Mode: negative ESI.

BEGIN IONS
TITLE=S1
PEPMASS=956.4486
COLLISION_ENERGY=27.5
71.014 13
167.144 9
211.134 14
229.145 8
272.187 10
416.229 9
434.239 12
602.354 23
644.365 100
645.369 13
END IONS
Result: By mass alone: 71.014 C3H3O2-.

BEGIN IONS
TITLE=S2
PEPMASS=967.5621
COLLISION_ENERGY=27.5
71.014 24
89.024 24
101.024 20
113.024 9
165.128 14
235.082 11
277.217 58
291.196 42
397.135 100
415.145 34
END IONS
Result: By mass alone: 113.024 C5H5O3-, 101.024 C4H5O3-, 89.024 C3H5O3-, 71.014 C3H3O2-. Often a marker: 89.024 (lactate); isomers are possible.

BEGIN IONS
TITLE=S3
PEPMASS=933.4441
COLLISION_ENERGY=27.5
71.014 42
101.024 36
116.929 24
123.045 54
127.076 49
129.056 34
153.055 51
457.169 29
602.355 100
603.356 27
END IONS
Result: By mass alone: 127.076 C7H11O2-, 123.045 C7H7O2-, 101.024 C4H5O3-, 71.014 C3H3O2-.

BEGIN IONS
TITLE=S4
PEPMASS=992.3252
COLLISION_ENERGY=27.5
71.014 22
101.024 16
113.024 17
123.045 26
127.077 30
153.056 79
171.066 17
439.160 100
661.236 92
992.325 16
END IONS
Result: By mass alone: 153.056 C8H9O3-, 127.077 C7H11O2-, 123.045 C7H7O2-, 101.024 C4H5O3-, 71.014 C3H3O2-.

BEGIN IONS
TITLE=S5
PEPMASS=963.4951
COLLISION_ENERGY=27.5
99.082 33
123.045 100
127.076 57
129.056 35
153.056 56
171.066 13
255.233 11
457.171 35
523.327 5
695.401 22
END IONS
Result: Tentative composition C50H75O18-. (p = 0.51).
Peak formulas, by exact mass: 171.066: C8H11O4-; 153.056: C8H9O3-; 129.056: C6H9O3-; 127.076: C7H11O2-; 123.045: C7H7O2-; 99.082: C6H11O-

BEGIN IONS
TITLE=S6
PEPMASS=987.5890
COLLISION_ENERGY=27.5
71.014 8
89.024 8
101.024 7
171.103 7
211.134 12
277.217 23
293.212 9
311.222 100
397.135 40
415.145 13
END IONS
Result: By mass alone: 101.024 C4H5O3-, 89.024 C3H5O3-, 71.014 C3H3O2-.

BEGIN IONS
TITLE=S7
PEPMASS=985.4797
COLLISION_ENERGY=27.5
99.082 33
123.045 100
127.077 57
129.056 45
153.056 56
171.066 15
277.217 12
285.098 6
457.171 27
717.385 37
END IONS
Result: By mass alone: 153.056 C8H9O3-, 129.056 C6H9O3-, 127.077 C7H11O2-, 123.045 C7H7O2-, 99.082 C6H11O-.

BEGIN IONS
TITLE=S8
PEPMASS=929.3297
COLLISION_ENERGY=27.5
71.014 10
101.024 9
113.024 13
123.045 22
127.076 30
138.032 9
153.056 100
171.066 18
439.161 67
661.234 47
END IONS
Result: Tentatively Gymnoside III, CC(=O)OCC1OC(OC(CC(=O)OCc2ccc(OC3OC(CO)C(O)C(O)C3O)cc2)(CC(C)C)C(=O)OCc2ccc(OC3OC(CO)C(O)C(O)C3O)cc2)C(O)C(O)C1O or a related isomer (C42H58O23, [M-H]-). Likely class: Organooxygen compounds. (p = 0.52).
Peak formulas, by exact mass: 171.066: C8H11O4-; 153.056: C8H9O3-; 127.076: C7H11O2-; 123.045: C7H7O2-; 113.024: C5H5O3-; 101.024: C4H5O3-; 71.014: C3H3O2-
Ranked candidates for C42H58O23 [M-H]-: Gymnoside III, CC(=O)OCC1OC(OC(CC(=O)OCc2ccc(OC3OC(CO)C(O)C(O)C3O)cc2)(CC(C)C)C(=O)OCc2ccc(OC3OC(CO)C(O)C(O)C3O)cc2)C(O)C(O)C1O, p=10%; none of these, p=90%

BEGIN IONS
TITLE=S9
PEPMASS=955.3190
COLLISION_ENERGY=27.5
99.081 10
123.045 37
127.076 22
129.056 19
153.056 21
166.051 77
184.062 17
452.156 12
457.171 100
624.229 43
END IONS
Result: By mass alone: 129.056 C6H9O3-, 127.076 C7H11O2-, 123.045 C7H7O2-, 99.081 C6H11O-.

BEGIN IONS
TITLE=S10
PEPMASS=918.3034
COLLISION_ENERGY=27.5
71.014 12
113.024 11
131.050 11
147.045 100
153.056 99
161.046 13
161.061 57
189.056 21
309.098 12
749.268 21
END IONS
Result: By mass alone: 153.056 C8H9O3-, 131.050 C9H7O-, 113.024 C5H5O3-, 71.014 C3H3O2-.

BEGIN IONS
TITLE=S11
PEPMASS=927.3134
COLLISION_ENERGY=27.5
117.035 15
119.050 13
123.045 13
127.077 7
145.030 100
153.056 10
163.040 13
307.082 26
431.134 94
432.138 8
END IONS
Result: By mass alone: 153.056 C8H9O3-, 127.077 C7H11O2-, 123.045 C7H7O2-.

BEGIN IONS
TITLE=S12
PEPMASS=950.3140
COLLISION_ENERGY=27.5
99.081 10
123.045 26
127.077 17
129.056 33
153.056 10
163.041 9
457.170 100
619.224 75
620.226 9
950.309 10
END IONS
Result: By mass alone: 153.056 C8H9O3-, 129.056 C6H9O3-, 127.077 C7H11O2-, 123.045 C7H7O2-, 99.081 C6H11O-.

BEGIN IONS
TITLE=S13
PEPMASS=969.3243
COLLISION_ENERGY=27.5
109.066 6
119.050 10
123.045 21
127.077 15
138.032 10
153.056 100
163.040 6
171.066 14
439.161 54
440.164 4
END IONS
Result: Tentative composition C44H57O24-. (p = 0.51).
Peak formulas, by exact mass: 171.066: C8H11O4-; 163.040: C9H7O3-; 153.056: C8H9O3-; 127.077: C7H11O2-; 123.045: C7H7O2-; 119.050: C8H7O-; 109.066: C7H9O-

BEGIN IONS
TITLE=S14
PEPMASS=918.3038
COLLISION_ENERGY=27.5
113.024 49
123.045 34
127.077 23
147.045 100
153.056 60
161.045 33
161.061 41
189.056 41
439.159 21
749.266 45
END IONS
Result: By mass alone: 153.056 C8H9O3-, 127.077 C7H11O2-, 123.045 C7H7O2-, 113.024 C5H5O3-. Often a marker: 113.024 (hexuronic acid or hexose fragment); isomers are possible.

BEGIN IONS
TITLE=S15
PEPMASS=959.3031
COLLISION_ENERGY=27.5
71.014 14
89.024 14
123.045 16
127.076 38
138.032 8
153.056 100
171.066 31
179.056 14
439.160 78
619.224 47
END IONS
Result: Ion C42H55O25-, likely [M-H]- of C42H56O25; structure open. (p = 0.89).
Peak formulas, by exact mass: 179.056: C6H11O6-; 171.066: C8H11O4-; 153.056: C8H9O3-; 127.076: C7H11O2-; 123.045: C7H7O2-; 89.024: C3H5O3-; 71.014: C3H3O2-

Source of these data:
Study organism: Bletilla striata
MS platform: Q Exactive
Project: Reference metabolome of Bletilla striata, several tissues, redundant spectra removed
